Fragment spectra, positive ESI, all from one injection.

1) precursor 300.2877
95.0862  9 C7H11+
109.1012  8 C8H13+
252.2678  62 C17H34N+
253.2694  11
264.2638  43
265.2694  10
268.9759  6
282.2767  100 C18H36NO+
283.2810  25
285.0081  7
-> Composition C18H38NO2+; not identified further. This scan alone may not settle the call. (p = 0.98). Retention 5.4 min.

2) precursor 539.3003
441.3312  56 C27H46NaO3+
442.3366  17
443.3327  3
459.3429  100 C27H48NaO4+
460.3452  28
461.3575  4
477.3616  2
-> Likely formula C27H48O7S ([M+Na]+, ion C27H48NaO7S+). Class: Steroids and steroid derivatives. (p = 0.87). Retention 5.4 min.

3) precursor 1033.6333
365.3160  10 C27H41+
383.3291  54
384.3333  16
401.3361  35 C27H45O2+
462.2688  13
463.2848  42
464.2856  15
481.2964  100
482.3025  27
516.3036  11
-> Best ion formula, uncertain: C54H97O14S2+. Class: Steroids and steroid derivatives. (p = 0.83). Retention 5.5 min.

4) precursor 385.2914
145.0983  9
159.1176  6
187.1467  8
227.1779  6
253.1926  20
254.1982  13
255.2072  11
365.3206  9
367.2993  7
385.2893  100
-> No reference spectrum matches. No formula scored well. Retention 5.5 min.

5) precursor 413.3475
158.0924  79 C6H12N3O2+
173.0975  28
175.1176  85 C6H15N4O2+
197.1320  29 C15H17+
209.1329  49 C16H17+
210.1411  27
267.1725  76
268.1778  54
354.2939  27
413.3456  100 C22H45N4O3+ precursor
-> Likely formula C22H44N4O3 ([M+H]+, ion C22H45N4O3+). Class: Carboxylic acids and derivatives. (p = 0.80). Retention 5.5 min.
Chance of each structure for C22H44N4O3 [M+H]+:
C16:0 N-Acyl Arginine, CCCCCCCCCCCCCCCC(=O)NC(CCCN=C(N)N)C(=O)O 47%
something else 53%

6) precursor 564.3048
104.0837  5
104.1061  31 C5H14NO+
146.9801  25 C2H5NaO4P+
184.0726  21
359.2554  7
505.1273  5
505.2342  100 C25H39NaO7P+
506.2316  26 C24H38NNaO7P+
561.2751  5
564.3003  8 C28H48NNaO7P+ precursor
-> Likely the lipid LPC 20:5 (C28H48NO7P, [M+Na]+). (p = 0.70). Retention 5.5 min.

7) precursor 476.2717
104.1040  13
120.9680  19 C2H2O4P+
176.9946  14
184.0721  39
195.0021  21 C3H9NaO6P+
313.2750  68 C19H37O3+
314.2682  16 C18H36NO3+
415.2127  24
433.2275  100 C19H39NaO7P+
434.2349  19
-> Likely the lipid LPE 16:0 (C21H44NO7P, [M+Na]+). (p = 0.75). Retention 5.9 min.

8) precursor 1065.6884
104.1068  31 C5H14NO+
184.0733  57
459.2483  10
496.3391  100
497.3401  25
518.3228  23
568.3428  18
569.3516  8
570.3514  54
571.3577  15
-> Composition C52H104N2NaO14P2+; not identified further. This scan alone may not settle the call. (p = 0.91). Retention 5.9 min.

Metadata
Source given for the study: animalia
Acquired on: maXis
Preparation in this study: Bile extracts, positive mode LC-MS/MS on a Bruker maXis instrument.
Method: positive mode LC-MS/MS, maXis
Material: bile
Title: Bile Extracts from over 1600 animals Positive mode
